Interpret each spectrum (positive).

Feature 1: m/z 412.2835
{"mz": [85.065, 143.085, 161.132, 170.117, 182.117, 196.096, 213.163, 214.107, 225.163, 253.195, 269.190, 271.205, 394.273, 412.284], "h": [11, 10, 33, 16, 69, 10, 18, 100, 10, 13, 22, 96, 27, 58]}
Likely formula C26H37NO3 ([M+H]+, ion C26H38NO3+). Retention time: 6.8 min.
Peak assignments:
- 85.065 = C5H9O+
- 143.085 = C11H11+
- 161.132 = C12H17+
- 170.117 = C9H16NO2+
- 182.117 = C10H16NO2+
- 196.096 = C10H14NO3+
- 213.163 = C16H21+
- 225.163 = C17H21+
- 253.195 = C19H25+
- 269.190 = C19H25O+
- 271.205 = C19H27O+
- 394.273 = C26H36NO2+
- 412.284 = precursor

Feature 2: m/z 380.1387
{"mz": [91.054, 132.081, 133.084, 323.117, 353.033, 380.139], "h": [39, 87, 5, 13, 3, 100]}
[M+H]+ of C24H17N3O2, probably Benzomalvin B, CN1C(=O)c2ccccc2-n2c(nc3ccccc3c2=O)C1=Cc1ccccc1. Retention time: 6.9 min.
Chance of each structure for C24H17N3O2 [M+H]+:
- Benzomalvin B, CN1C(=O)c2ccccc2-n2c(nc3ccccc3c2=O)C1=Cc1ccccc1 (0.72)
- none of these (0.28)
Peak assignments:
- 91.054 = C7H7+ benzyl/tropylium
- 132.081 = C9H10N+
- 323.117 = C22H15N2O+
- 380.139 = precursor

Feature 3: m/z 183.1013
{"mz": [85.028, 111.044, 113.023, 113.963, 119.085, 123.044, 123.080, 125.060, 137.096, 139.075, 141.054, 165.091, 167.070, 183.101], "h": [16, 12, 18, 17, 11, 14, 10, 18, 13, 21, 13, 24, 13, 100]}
Precursor loses H2O to 165.091, C3H6 to 141.054, CH2O2 to 137.096, CH2O2 + H2O to 119.085. Small ions: 141.054 C7H9O3+, 139.075 C8H11O2+, 137.096 C9H13O+, 125.060 C7H9O2+, 123.080 C8H11O+, 123.044 C7H7O2+, 119.085 C9H11+, 113.023 C5H5O3+, 111.044 C6H7O2+, 85.028 C4H5O2+. Retention time: 6.6 min.

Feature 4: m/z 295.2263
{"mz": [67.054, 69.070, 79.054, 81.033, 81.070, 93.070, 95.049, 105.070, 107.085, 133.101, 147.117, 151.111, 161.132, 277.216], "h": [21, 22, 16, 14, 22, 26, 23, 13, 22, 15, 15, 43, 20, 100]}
Tentatively the lipid FA 18:3;O (C18H30O3, [M+H]+). Retention time: 6.8 min.
Peak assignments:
- 67.054 = C5H7+
- 69.070 = C5H9+
- 79.054 = C6H7+
- 81.033 = C5H5O+
- 81.070 = C6H9+
- 93.070 = C7H9+
- 95.049 = C6H7O+
- 105.070 = C8H9+
- 107.085 = C8H11+
- 133.101 = C10H13+
- 147.117 = C11H15+
- 151.111 = C10H15O+
- 161.132 = C12H17+
- 277.216 = C18H29O2+

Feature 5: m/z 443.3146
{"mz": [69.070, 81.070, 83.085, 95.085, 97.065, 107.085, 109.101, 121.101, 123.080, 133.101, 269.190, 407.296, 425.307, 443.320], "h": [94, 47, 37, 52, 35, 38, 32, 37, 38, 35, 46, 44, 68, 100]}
Small ions: 133.101 C10H13+, 123.080 C8H11O+, 121.101 C9H13+, 109.101 C8H13+, 107.085 C8H11+, 97.065 C6H9O+, 95.085 C7H11+, 83.085 C6H11+, 81.070 C6H9+, 69.070 C5H9+. Retention time: 7.0 min.

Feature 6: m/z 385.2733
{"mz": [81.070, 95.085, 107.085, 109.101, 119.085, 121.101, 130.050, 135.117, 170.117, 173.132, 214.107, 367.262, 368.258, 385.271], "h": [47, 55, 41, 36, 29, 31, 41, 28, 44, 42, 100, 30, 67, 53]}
Ion formula C25H37O3+; adduct and structure open. Retention time: 6.9 min.
Peak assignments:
- 81.070 = C6H9+
- 95.085 = C7H11+
- 107.085 = C8H11+
- 109.101 = C8H13+
- 119.085 = C9H11+
- 121.101 = C9H13+
- 135.117 = C10H15+
- 173.132 = C13H17+
- 367.262 = C25H35O2+
- 385.271 = precursor

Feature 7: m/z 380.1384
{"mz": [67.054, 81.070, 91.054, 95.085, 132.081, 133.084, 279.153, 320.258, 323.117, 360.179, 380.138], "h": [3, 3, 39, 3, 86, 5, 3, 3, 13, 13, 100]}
[M+H]+ of C24H17N3O2, probably Benzomalvin B, CN1C(=O)c2ccccc2-n2c(nc3ccccc3c2=O)C1=Cc1ccccc1. Class: Pyrimidodiazepines. Retention time: 6.6 min.
Chance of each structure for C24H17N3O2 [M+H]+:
- Benzomalvin B, CN1C(=O)c2ccccc2-n2c(nc3ccccc3c2=O)C1=Cc1ccccc1 (0.70)
- none of these (0.30)
Peak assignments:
- 81.070 = C6H9+
- 91.054 = C7H7+ benzyl/tropylium
- 132.081 = C9H10N+
- 323.117 = C22H15N2O+
- 380.138 = precursor

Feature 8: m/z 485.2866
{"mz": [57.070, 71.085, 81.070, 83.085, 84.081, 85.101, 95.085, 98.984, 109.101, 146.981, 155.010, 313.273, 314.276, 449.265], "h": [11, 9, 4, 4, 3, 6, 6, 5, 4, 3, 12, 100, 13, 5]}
Tentatively the lipid LPG 16:0 (C22H45O9P, [M+H]+). Retention time: 6.5 min.
Peak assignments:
- 57.070 = C4H9+
- 71.085 = C5H11+
- 85.101 = C6H13+
- 95.085 = C7H11+
- 98.984 = H4O4P+
- 155.010 = C3H8O5P+
- 313.273 = C19H37O3+
- 449.265 = C22H42O7P+

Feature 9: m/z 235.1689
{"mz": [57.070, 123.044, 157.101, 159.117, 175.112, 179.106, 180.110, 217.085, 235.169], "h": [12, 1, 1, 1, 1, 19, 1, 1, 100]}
[M+H]+ of C15H22O2, probably 3,5-Ditert-butyl-4-hydroxybenzaldehyde, CC(C)(C)c1cc(C=O)cc(C(C)(C)C)c1O. Retention time: 6.5 min.
Chance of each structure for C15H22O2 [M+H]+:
- 3,5-Ditert-butyl-4-hydroxybenzaldehyde, CC(C)(C)c1cc(C=O)cc(C(C)(C)C)c1O (0.88)
- 3,5-Di-tert-butylsalicylaldehyde, CC(C)(C)c1cc(C=O)c(O)c(C(C)(C)C)c1 (0.06)
- none of these (0.06)
Peak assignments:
- 57.070 = C4H9+
- 123.044 = C7H7O2+
- 179.106 = C11H15O2+
- 235.169 = precursor

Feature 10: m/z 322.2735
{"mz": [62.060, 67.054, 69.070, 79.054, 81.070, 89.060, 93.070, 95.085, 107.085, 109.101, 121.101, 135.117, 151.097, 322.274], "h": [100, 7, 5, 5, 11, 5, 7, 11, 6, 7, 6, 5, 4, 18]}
Tentatively the lipid NAE 18:3 (C20H35NO2, [M+H]+). Retention time: 6.9 min.
Peak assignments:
- 62.060 = C2H8NO+
- 67.054 = C5H7+
- 69.070 = C5H9+
- 79.054 = C6H7+
- 81.070 = C6H9+
- 93.070 = C7H9+
- 95.085 = C7H11+
- 107.085 = C8H11+
- 109.101 = C8H13+
- 121.101 = C9H13+
- 135.117 = C10H15+
- 322.274 = precursor

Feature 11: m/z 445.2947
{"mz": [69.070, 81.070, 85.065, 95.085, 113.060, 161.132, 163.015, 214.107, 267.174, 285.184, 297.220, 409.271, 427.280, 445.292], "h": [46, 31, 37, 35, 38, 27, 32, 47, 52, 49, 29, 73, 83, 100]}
Likely formula C27H40O5 ([M+H]+, ion C27H41O5+). Retention time: 6.6 min.
Peak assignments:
- 69.070 = C5H9+
- 81.070 = C6H9+
- 85.065 = C5H9O+
- 95.085 = C7H11+
- 113.060 = C6H9O2+
- 161.132 = C12H17+
- 267.174 = C19H23O+
- 285.184 = C19H25O2+
- 297.220 = C21H29O+
- 445.292 = precursor

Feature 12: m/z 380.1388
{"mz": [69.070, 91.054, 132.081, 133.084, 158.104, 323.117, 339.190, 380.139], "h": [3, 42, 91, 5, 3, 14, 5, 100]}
[M+H]+ of C24H17N3O2, probably Benzomalvin B, CN1C(=O)c2ccccc2-n2c(nc3ccccc3c2=O)C1=Cc1ccccc1. Retention time: 6.7 min.
Chance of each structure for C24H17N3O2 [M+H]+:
- Benzomalvin B, CN1C(=O)c2ccccc2-n2c(nc3ccccc3c2=O)C1=Cc1ccccc1 (0.72)
- none of these (0.28)
Peak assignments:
- 91.054 = C7H7+ benzyl/tropylium
- 132.081 = C9H10N+
- 323.117 = C22H15N2O+
- 380.139 = precursor

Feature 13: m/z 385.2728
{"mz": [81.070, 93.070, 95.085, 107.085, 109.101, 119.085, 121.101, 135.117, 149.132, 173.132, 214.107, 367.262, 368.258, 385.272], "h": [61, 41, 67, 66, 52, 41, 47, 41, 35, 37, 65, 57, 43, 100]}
Precursor loses H2O to 367.262. Small ions: 173.132 C13H17+, 149.132 C11H17+, 135.117 C10H15+, 121.101 C9H13+, 119.085 C9H11+, 109.101 C8H13+, 107.085 C8H11+, 95.085 C7H11+, 93.070 C7H9+, 81.070 C6H9+. Retention time: 6.5 min.

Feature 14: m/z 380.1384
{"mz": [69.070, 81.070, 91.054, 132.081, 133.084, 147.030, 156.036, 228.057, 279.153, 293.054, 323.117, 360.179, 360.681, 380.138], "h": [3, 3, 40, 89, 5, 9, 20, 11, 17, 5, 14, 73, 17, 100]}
[M+H]+ of C24H17N3O2; probably Benzomalvin B, CN1C(=O)c2ccccc2-n2c(nc3ccccc3c2=O)C1=Cc1ccccc1 or a near isomer. Class: Pyrimidodiazepines. Retention time: 6.4 min.
Chance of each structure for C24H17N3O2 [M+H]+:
- Benzomalvin B, CN1C(=O)c2ccccc2-n2c(nc3ccccc3c2=O)C1=Cc1ccccc1 (0.44)
- none of these (0.56)
Peak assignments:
- 91.054 = C7H7+
- 132.081 = C9H10N+
- 147.030 = C8H5NO2+•
- 323.117 = C22H15N2O+
- 380.138 = precursor

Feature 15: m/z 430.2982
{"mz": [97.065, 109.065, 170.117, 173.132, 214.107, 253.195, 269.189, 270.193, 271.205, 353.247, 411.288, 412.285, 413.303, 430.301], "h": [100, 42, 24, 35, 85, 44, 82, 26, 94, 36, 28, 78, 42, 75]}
Candidate ion formulas, none certain: C23H44NO4S+ (47% of fragment height). Small ions: 173.132 C13H17+, 170.117 C9H16NO2+, 109.065 C7H9O+, 97.065 C6H9O+. Retention time: 6.4 min.

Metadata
Sample origin: Alternaria
MS platform: Q Exactive
Study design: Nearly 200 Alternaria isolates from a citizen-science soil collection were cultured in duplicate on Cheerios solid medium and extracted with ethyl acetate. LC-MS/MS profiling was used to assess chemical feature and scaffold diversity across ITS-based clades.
Time: 3 weeks
Extract: ethyl acetate
Method: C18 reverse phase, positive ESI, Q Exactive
Material: fungal culture extract
Data set: Chemical and Genetic Fungal Diversity
